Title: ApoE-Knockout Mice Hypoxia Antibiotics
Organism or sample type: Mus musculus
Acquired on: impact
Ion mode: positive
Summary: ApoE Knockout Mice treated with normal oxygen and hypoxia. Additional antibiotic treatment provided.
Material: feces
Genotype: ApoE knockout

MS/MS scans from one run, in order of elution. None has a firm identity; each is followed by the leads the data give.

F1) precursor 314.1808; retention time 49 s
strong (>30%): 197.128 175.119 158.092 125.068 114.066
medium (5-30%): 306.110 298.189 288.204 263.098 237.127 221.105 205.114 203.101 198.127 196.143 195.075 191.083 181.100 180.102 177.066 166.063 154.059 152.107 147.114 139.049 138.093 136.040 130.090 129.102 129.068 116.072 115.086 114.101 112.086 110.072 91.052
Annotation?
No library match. No formula scored well. By mass alone: 115.086 C5H11N2O+.

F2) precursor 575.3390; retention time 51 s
strong (>30%): 575.342 [C25H47N6O9+ (precursor)] 347.226 [C15H31N4O5+] 234.145 [C9H20N3O4+] 229.119 201.125 [C9H17N2O3+] 147.114 [C6H15N2O2+]
medium (5-30%): 487.250 [C20H35N6O8+ loss of C5H12O] 476.261 [C21H38N3O9+ loss of C4H9N3] 476.183 411.213 [C20H31N2O7+ loss of C5H16N4O2] 409.072 348.231 342.198 [C11H28N5O7+] 313.138 312.156 [C14H22N3O5+] 235.146 230.123 217.138 216.134 [C9H18N3O3+] 204.139 [C13H18NO+] 202.127 195.084 186.124 [C8H16N3O2+] 152.061 150.054 148.118 138.053 135.065 130.106 130.088 130.053 [C8H6N2+•] 129.103 [C6H13N2O+] 110.071 [C5H8N3+] 86.095 85.086 84.048
What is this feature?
Best ion formula, uncertain: C25H47N6O9+. Confidence 0.79.

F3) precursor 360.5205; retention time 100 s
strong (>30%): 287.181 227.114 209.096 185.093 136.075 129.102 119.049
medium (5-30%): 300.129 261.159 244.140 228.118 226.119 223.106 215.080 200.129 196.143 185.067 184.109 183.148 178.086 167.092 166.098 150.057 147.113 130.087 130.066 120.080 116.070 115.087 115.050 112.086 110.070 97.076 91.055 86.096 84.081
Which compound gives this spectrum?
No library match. No formula scored well. By mass alone: 130.087 C6H12NO2+, 130.066 C9H8N+, 120.080 C8H10N+, 116.070 C5H10NO2+, 115.087 C5H11N2O+, 97.076 C5H9N2+, 91.055 C7H7+, 86.096 C5H12N+, 84.081 C5H10N+. Commonly read as 86.096 (leucine or isoleucine immonium), 84.081 (lysine or pipecolate immonium), though other structures fit.

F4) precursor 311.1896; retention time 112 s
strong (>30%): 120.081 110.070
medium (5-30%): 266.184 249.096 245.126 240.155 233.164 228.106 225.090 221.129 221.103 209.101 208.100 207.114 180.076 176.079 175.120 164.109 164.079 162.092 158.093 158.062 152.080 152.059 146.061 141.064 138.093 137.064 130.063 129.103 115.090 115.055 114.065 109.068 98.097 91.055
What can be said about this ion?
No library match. No formula scored well. By mass alone: 129.103 C6H13N2O+, 120.081 C8H10N+, 98.097 C6H12N+, 91.055 C7H7+. Commonly read as 120.081 (phenylalanine immonium), though other structures fit.

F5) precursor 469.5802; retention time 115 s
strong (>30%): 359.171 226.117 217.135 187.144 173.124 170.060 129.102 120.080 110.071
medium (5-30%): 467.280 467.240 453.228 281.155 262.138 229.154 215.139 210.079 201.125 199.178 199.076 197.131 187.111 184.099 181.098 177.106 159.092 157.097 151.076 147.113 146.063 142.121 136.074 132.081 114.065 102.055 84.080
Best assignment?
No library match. No formula scored well. By mass alone: 159.092 C10H11N2+, 132.081 C9H10N+, 114.065 C4H8N3O+, 102.055 C4H8NO2+, 84.080 C5H10N+. Commonly read as 159.092 (tryptophan immonium), 84.080 (lysine or pipecolate immonium), though other structures fit.

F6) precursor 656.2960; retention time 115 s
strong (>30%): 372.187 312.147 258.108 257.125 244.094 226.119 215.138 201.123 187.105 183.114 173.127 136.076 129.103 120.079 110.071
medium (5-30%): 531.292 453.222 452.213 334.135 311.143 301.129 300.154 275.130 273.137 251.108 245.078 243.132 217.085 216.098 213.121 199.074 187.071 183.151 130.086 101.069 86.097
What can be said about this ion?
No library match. No formula scored well. By mass alone: 129.103 C6H13N2O+, 110.071 C5H8N3+, 86.097 C5H12N+. Commonly read as 110.071 (histidine immonium), 86.097 (leucine or isoleucine immonium), though other structures fit.

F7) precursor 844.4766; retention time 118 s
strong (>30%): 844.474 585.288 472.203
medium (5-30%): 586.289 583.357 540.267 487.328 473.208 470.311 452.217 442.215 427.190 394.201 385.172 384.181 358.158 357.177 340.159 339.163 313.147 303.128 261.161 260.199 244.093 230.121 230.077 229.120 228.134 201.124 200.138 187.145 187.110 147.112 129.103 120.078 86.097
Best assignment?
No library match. No formula scored well. By mass alone: 147.112 C6H15N2O2+, 129.103 C6H13N2O+, 86.097 C5H12N+. Commonly read as 86.097 (leucine or isoleucine immonium), though other structures fit.

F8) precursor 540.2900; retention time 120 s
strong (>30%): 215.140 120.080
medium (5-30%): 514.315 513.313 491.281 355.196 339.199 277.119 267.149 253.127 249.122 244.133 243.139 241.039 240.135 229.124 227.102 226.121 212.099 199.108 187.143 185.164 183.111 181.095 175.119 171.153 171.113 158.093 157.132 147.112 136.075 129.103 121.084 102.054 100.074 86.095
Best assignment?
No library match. No formula scored well. By mass alone: 147.112 C6H15N2O2+, 129.103 C6H13N2O+, 102.054 C4H8NO2+.
